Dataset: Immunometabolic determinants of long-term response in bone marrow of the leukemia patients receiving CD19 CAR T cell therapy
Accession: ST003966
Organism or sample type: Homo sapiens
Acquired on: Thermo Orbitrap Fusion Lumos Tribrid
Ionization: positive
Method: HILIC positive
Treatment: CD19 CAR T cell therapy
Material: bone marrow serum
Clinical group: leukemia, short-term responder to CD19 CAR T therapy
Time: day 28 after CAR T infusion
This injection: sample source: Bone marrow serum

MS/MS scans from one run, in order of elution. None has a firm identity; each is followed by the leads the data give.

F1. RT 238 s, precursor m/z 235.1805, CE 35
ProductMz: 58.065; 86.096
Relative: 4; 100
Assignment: Likely formula C14H22N2O ([M+H]+, ion C14H23N2O+).

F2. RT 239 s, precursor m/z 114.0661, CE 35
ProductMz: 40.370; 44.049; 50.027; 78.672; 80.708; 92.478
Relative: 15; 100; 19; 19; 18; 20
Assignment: Likely formula C4H7N3O ([M+H]+, ion C4H8N3O+). This scan alone may not settle the call.
Possible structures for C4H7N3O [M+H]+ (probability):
- Creatinine, CN1CC(=O)NC1=N: 0.25
- other: 0.75

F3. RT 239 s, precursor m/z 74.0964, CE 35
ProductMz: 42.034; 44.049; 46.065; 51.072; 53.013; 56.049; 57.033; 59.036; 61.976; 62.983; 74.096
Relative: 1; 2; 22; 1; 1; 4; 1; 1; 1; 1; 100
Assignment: Precursor loses C2H4 to 46.065. Ion formula C4H12N+; adduct and structure open. Likely class: Organonitrogen compounds. May be an in-source fragment.

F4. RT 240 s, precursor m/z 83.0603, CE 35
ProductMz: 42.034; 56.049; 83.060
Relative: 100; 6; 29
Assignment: Ion formula C4H7N2+; adduct and structure open.

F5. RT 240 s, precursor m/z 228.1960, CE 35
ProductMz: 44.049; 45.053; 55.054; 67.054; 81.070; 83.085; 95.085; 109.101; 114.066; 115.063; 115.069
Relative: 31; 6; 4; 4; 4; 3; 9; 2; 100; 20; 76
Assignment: Ion formula C13H26NO2+; adduct and structure open. This scan alone may not settle the call. Some main peaks are unassigned, so the spectrum may be mixed. The spectrum may be mixed.

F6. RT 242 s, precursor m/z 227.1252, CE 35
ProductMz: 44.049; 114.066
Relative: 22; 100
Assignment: Ion formula C8H15N6O2+; adduct and structure open.

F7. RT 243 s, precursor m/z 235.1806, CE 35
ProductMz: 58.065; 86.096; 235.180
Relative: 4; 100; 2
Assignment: Likely formula C14H22N2O ([M+H]+, ion C14H23N2O+).

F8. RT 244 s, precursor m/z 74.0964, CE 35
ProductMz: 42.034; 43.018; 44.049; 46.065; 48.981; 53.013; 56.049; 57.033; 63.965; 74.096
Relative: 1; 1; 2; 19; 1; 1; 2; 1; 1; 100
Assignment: Precursor loses C2H4 to 46.065. Ion formula C4H12N+; adduct and structure open. Likely class: Organonitrogen compounds. May be an in-source fragment.

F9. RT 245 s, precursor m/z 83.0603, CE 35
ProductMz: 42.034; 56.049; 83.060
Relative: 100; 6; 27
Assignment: Ion formula C4H7N2+; adduct and structure open.

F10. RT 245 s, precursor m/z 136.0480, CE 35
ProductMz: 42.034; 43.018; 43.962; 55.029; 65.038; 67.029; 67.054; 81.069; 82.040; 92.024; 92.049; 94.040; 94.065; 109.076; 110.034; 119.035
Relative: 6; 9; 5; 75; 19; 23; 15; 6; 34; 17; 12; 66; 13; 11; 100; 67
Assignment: Ion formula C4H7N3NaO+; adduct and structure open. Another ion of the same compound would help confirm this.

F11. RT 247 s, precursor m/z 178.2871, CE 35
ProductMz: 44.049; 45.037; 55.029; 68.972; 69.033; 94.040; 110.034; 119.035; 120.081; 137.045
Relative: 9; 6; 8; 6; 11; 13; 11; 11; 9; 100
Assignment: No formula scored well. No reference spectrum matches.

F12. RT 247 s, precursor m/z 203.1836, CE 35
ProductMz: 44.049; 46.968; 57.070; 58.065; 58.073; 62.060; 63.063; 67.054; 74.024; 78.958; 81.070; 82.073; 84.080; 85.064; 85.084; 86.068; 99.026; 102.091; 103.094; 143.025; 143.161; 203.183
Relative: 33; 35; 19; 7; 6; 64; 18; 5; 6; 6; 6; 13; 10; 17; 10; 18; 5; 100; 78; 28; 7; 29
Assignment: Tentatively 4-Hydroxy-1-(2-hydroxyethyl)-2,2,6,6-tetramethylpiperidine, CC1(C)CC(O)CC(C)(C)N1CCO (C11H23NO2, [M+H]+). Likely class: Piperidines. The selected precursor is its M+1 isotope peak.

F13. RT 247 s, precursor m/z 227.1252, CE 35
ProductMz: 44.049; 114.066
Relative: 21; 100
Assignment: Ion formula C8H15N6O2+; adduct and structure open.

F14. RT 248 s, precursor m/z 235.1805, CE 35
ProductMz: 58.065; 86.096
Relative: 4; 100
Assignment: Likely formula C14H22N2O ([M+H]+, ion C14H23N2O+).

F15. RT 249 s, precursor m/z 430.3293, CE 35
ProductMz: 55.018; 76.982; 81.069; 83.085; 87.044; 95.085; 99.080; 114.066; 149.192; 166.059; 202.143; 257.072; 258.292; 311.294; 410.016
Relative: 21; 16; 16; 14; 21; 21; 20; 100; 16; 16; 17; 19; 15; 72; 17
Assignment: Small ions: 114.066 C4H8N3O+, 95.085 C7H11+, 55.018 C3H3O+. No formula scored well. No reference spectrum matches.
